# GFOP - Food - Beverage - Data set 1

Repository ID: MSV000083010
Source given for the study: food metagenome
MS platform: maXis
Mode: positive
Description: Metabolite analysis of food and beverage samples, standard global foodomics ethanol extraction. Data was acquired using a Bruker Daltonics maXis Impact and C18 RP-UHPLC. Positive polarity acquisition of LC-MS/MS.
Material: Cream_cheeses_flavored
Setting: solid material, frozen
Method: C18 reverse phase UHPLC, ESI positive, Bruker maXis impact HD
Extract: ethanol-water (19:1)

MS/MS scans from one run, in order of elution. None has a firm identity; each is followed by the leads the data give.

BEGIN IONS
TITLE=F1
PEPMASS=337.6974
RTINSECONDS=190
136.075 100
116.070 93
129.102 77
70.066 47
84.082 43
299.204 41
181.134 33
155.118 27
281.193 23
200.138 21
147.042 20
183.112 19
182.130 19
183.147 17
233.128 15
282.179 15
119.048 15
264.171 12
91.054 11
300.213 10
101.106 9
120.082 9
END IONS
Fragments with one fitting formula: 129.102 C6H13N2O+, 116.070 C5H10NO2+, 91.054 C7H7+.

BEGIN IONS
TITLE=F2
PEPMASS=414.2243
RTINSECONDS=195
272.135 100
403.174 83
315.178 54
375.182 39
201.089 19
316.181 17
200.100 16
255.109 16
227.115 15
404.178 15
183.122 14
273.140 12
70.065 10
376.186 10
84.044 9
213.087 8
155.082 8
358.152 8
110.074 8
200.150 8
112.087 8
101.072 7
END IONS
Fragments with one fitting formula: 155.082 C7H11N2O2+, 84.044 C4H6NO+, 70.065 C4H8N+.

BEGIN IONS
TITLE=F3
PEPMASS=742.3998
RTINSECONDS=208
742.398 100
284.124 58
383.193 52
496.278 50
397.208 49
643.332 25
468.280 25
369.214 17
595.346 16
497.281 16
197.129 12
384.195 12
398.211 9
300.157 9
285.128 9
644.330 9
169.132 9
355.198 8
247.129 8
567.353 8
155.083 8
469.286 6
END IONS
[M+H]+ of C33H55N7O12; a weak lead is CCC(C)C(NC(=O)C(CCC(=O)O)NC(=O)CNC(=O)C1CCCN1C(=O)C(N)C(C)C)C(=O)NC(C(=O)NC(CCC(=O)O)C(=O)O)C(C)C or something close to it. Confidence 0.62.
Chance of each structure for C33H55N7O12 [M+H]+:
- CCC(C)C(NC(=O)C(CCC(=O)O)NC(=O)CNC(=O)C1CCCN1C(=O)C(N)C(C)C)C(=O)NC(C(=O)NC(CCC(=O)O)C(=O)O)C(C)C 62%
- CC(C)CC(NC(=O)C(CCC(=O)O)NC(=O)CNC(=O)C1CCCN1C(=O)C(N)C(C)C)C(=O)NC(C(=O)NC(CCC(=O)O)C(=O)O)C(C)C (in silico) 3%
- something else 35%
Assigned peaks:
- 742.398 precursor
- 644.330 C32H46N5O9+ (loss of CH10N2O3)
- 496.278 C23H38N5O7+
- 284.124 C12H18N3O5+
- 197.129 C10H17N2O2+

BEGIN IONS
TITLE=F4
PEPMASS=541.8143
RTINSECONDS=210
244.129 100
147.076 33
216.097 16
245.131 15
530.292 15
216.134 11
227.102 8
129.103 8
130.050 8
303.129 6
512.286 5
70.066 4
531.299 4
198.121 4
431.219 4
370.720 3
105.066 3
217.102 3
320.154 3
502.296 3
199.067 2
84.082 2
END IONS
Fragments with one fitting formula: 147.076 C5H11N2O3+, 130.050 C5H8NO3+, 129.103 C6H13N2O+.

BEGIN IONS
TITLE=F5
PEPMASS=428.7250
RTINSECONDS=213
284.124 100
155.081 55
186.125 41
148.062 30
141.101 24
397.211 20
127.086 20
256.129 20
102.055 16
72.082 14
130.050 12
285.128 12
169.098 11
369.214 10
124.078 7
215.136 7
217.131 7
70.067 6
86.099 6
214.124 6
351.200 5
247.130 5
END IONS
Fragments with one fitting formula: 130.050 C5H8NO3+, 102.055 C4H8NO2+.

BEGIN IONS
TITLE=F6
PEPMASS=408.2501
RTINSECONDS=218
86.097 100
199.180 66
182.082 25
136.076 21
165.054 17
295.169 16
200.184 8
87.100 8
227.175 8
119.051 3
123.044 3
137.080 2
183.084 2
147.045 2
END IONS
[M+H]+ of C21H33N3O5; a weak lead is Ile-Ile-Tyr, CCC(C)C(N)C(=O)NC(C(=O)NC(Cc1ccc(O)cc1)C(=O)O)C(C)CC or something close to it. Confidence 0.53.
Chance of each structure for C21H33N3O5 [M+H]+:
- Ile-Ile-Tyr, CCC(C)C(N)C(=O)NC(C(=O)NC(Cc1ccc(O)cc1)C(=O)O)C(C)CC 14%
- Ile-Leu-Tyr, CCC(C)C(N)C(=O)NC(CC(C)C)C(=O)NC(Cc1ccc(O)cc1)C(=O)O 8%
- Leu-Leu-Tyr, CC(C)CC(N)C(=O)NC(CC(C)C)C(=O)NC(Cc1ccc(O)cc1)C(=O)O 6%
- Leu-Ile-Tyr, CCC(C)C(NC(=O)C(N)CC(C)C)C(=O)NC(Cc1ccc(O)cc1)C(=O)O 6%
- something else 66%
Assigned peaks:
- 295.169 C20H23O2+
- 227.175 C12H23N2O2+
- 199.180 C11H23N2O+
- 182.082 C9H12NO3+
- 165.054 C9H9O3+
- 136.076 C8H10NO+
- 86.097 C5H12N+

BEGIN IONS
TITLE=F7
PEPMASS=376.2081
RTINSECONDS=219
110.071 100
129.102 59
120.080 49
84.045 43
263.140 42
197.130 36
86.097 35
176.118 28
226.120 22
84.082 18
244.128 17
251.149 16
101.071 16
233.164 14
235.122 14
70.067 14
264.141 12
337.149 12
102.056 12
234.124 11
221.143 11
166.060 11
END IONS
Fragments with one fitting formula: 129.102 C6H13N2O+, 120.080 C8H10N+, 110.071 C5H8N3+, 102.056 C4H8NO2+, 101.071 C4H9N2O+, 86.097 C5H12N+. Often a marker: 120.080 (phenylalanine immonium), 110.071 (histidine immonium), 86.097 (leucine or isoleucine immonium); isomers are possible. Ranked ion formulas (unconfirmed): C16H30N3O7+ (69% of fragment height).

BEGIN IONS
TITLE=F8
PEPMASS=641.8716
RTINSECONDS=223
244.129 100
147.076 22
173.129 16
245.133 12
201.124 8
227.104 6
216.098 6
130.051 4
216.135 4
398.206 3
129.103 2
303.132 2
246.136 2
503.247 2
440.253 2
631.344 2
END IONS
Fragments with one fitting formula: 173.129 C8H17N2O2+, 147.076 C5H11N2O3+.

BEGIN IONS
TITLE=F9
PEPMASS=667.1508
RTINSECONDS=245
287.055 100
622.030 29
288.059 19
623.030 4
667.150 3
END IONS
Likely formula C29H30O18 ([M+H]+, ion C29H31O18+). Another ion of the same compound would help confirm this. Confidence 0.84.
Assigned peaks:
- 667.150 precursor
- 287.055 C15H11O6+

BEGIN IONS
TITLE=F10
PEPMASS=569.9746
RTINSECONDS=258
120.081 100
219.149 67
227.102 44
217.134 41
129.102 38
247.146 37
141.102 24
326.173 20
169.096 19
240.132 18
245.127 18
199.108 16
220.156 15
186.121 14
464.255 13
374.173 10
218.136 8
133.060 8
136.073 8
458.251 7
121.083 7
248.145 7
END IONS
Fragments with one fitting formula: 141.102 C7H13N2O+, 129.102 C6H13N2O+, 120.081 C8H10N+. Often a marker: 120.081 (phenylalanine immonium); isomers are possible.

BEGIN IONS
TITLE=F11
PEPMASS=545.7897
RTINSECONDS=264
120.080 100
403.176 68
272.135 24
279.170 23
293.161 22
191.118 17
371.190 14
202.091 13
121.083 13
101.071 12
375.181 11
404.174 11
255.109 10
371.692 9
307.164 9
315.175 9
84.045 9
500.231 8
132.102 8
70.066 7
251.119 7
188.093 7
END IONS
Fragments with one fitting formula: 132.102 C6H14NO2+, 120.080 C8H10N+, 101.071 C4H9N2O+. Often a marker: 120.080 (phenylalanine immonium); isomers are possible.

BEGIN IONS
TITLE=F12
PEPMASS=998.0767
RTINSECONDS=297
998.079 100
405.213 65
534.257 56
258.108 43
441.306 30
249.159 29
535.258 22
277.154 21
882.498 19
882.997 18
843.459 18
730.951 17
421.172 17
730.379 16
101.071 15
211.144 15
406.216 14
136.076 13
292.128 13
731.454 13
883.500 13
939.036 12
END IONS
Fragments with one fitting formula: 136.076 C8H10NO+, 101.071 C4H9N2O+. Often a marker: 136.076 (tyrosine immonium); isomers are possible.

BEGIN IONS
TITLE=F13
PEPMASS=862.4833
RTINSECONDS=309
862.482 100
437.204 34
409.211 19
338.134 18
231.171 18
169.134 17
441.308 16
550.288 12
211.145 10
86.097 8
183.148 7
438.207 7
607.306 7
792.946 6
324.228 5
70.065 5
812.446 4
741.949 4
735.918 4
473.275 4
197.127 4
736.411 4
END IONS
Fragments with one fitting formula: 169.134 C9H17N2O+, 86.097 C5H12N+, 70.065 C4H8N+. Often a marker: 86.097 (leucine or isoleucine immonium); isomers are possible.

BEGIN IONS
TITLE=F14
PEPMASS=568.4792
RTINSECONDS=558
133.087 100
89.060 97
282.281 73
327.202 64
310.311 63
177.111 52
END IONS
Tentative composition C30H66NO8+. Confidence 0.88.
Assigned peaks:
- 327.202 C14H31O8+
- 310.311 C20H40NO+
